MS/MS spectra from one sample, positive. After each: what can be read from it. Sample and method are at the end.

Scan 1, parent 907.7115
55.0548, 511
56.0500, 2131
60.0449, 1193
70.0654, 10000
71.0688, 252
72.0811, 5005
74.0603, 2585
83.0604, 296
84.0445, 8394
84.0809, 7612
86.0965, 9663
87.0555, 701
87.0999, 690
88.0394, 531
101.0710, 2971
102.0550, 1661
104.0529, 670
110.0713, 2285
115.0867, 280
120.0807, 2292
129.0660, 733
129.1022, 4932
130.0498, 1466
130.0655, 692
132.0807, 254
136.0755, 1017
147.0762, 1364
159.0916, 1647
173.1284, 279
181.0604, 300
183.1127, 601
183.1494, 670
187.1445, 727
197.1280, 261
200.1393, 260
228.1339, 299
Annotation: By mass alone: 159.0916 C10H11N2+, 147.0762 C5H11N2O3+, 130.0655 C9H8N+, 130.0498 C5H8NO3+, 129.1022 C6H13N2O+, 129.0660 C5H9N2O2+, 120.0807 C8H10N+, 110.0713 C5H8N3+, 102.0550 C4H8NO2+, 101.0710 C4H9N2O+, 88.0394 C3H6NO2+, 87.0555 C3H7N2O+, 86.0965 C5H12N+, 84.0809 C5H10N+, 84.0445 C4H6NO+, 74.0603 C3H8NO+, 72.0811 C4H10N+, 70.0654 C4H8N+, 60.0449 C2H6NO+, 56.0500 C3H6N+, 55.0548 C4H7+. Commonly read as 159.0916 (tryptophan immonium), 120.0807 (phenylalanine immonium), 110.0713 (histidine immonium), though other structures fit. Retention time: 317 s.

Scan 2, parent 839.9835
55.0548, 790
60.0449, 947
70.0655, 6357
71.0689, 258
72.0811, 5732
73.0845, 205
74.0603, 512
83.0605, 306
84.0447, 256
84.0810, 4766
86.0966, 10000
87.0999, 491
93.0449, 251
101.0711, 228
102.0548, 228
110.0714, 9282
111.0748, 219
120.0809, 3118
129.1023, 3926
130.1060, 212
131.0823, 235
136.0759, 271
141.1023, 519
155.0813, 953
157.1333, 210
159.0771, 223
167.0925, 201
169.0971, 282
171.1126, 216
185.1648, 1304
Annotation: By mass alone: 141.1023 C7H13N2O+, 129.1023 C6H13N2O+, 120.0809 C8H10N+, 110.0714 C5H8N3+, 86.0966 C5H12N+, 84.0810 C5H10N+, 74.0603 C3H8NO+, 72.0811 C4H10N+, 70.0655 C4H8N+, 60.0449 C2H6NO+, 55.0548 C4H7+. Commonly read as 120.0809 (phenylalanine immonium), 110.0714 (histidine immonium), 86.0966 (leucine or isoleucine immonium), though other structures fit. Retention time: 264 s.

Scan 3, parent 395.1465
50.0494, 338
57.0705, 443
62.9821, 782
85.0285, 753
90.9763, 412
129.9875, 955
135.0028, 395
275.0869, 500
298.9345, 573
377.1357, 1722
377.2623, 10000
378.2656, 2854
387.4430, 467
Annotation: Precursor loses H2O to 377.1357. By mass alone: 85.0285 C4H5O2+. Retention time: 322 s.

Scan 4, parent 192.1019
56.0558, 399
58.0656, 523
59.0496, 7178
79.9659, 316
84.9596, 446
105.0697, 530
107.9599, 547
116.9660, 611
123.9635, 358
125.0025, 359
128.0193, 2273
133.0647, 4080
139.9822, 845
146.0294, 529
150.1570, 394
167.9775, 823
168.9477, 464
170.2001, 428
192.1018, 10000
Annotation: The ion is C11H14NO2+. This scan alone may not settle the call. Retention time: 134 s.
Peak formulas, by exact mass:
  m/z 58.0656 C3H8N+
  m/z 59.0496 C3H7O+
  m/z 105.0697 C8H9+ loss of C3H5NO2
  m/z 133.0647 C9H9O+ loss of C2H5NO
  m/z 192.1018 precursor

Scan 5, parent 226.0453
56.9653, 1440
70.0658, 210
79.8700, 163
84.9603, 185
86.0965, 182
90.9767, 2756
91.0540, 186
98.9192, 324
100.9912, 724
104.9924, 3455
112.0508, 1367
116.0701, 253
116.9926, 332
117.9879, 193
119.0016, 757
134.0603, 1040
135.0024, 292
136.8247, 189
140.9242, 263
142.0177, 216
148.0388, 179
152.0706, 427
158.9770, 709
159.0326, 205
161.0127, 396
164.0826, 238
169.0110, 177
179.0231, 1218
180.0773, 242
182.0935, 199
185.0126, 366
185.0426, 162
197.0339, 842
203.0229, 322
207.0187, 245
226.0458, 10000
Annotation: By mass alone: 116.0701 C5H10NO2+, 112.0508 C4H6N3O+, 91.0540 C7H7+. Retention time: 24 s.

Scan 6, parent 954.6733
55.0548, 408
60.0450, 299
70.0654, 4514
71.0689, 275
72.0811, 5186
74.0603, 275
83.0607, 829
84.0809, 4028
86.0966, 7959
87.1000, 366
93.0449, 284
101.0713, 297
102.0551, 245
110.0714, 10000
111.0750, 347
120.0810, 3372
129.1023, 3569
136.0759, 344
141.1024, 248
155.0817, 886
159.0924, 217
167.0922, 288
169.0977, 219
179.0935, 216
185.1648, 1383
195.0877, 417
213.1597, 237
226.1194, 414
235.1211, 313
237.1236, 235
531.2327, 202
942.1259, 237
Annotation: By mass alone: 155.0817 C7H11N2O2+, 129.1023 C6H13N2O+, 120.0810 C8H10N+, 110.0714 C5H8N3+, 86.0966 C5H12N+, 84.0809 C5H10N+, 83.0607 C4H7N2+, 72.0811 C4H10N+, 70.0654 C4H8N+. Commonly read as 120.0810 (phenylalanine immonium), 110.0714 (histidine immonium), 86.0966 (leucine or isoleucine immonium), though other structures fit. Retention time: 262 s.

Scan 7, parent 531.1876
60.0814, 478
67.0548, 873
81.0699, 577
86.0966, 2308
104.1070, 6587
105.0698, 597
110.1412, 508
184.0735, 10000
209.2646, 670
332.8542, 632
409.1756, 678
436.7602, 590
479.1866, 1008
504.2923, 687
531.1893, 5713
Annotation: By mass alone: 105.0698 C8H9+, 104.1070 C5H14NO+, 86.0966 C5H12N+, 81.0699 C6H9+, 67.0548 C5H7+. Commonly read as 104.1070 (choline), though other structures fit. Retention time: 356 s.

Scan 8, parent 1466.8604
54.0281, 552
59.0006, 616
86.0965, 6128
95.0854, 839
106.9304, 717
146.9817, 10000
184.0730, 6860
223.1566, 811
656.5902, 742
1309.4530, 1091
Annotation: By mass alone: 95.0854 C7H11+, 86.0965 C5H12N+. Retention time: 487 s.

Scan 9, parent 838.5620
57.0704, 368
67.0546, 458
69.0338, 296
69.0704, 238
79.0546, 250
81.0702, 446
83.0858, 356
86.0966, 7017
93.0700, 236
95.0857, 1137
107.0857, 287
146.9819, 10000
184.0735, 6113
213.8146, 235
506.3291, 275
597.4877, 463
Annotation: The ion is C46H81NO10P+. Retention time: 495 s.
Peak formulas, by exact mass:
  m/z 67.0546 C5H7+
  m/z 81.0702 C6H9+
  m/z 86.0966 C5H12N+
  m/z 95.0857 C7H11+
  m/z 184.0735 C5H15NO4P+

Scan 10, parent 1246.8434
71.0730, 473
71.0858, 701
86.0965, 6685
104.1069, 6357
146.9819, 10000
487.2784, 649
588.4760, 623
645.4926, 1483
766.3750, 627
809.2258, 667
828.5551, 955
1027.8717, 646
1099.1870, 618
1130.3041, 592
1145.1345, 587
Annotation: By mass alone: 104.1069 C5H14NO+, 86.0965 C5H12N+, 71.0858 C5H11+. Commonly read as 104.1069 (choline), 86.0965 (leucine or isoleucine immonium), though other structures fit. Retention time: 411 s.

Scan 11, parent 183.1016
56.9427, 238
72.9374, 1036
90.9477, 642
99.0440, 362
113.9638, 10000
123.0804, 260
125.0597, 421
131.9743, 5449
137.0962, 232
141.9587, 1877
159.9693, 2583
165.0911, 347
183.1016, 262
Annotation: The ion is C10H15O3+. May be an in-source fragment. Much of the strong signal is not assigned to this ion. Retention time: 87 s.

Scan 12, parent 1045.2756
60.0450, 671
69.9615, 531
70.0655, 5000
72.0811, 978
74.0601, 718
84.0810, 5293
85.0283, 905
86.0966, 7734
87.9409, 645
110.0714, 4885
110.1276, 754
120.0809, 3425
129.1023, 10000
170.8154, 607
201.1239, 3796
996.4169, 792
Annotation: By mass alone: 129.1023 C6H13N2O+, 120.0809 C8H10N+, 110.0714 C5H8N3+, 86.0966 C5H12N+, 85.0283 C4H5O2+, 84.0810 C5H10N+, 74.0601 C3H8NO+, 72.0811 C4H10N+, 70.0655 C4H8N+, 60.0450 C2H6NO+. Commonly read as 120.0809 (phenylalanine immonium), 110.0714 (histidine immonium), 86.0966 (leucine or isoleucine immonium), though other structures fit. Retention time: 262 s.

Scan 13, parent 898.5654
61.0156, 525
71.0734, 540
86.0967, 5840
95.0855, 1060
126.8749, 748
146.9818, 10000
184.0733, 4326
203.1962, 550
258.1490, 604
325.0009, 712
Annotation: By mass alone: 95.0855 C7H11+, 86.0967 C5H12N+. Retention time: 501 s.
